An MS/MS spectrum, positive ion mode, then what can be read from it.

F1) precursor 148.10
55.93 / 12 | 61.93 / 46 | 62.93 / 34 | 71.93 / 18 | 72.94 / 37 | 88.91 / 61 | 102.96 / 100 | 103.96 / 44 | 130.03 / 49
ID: Likely inorganic or metal-containing ion. This scan alone may not settle the call. Observed at 0.0 min.

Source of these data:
Mass spectrometer: ABI Sciex 5600 TripleTOF
Run type: standard
Sample: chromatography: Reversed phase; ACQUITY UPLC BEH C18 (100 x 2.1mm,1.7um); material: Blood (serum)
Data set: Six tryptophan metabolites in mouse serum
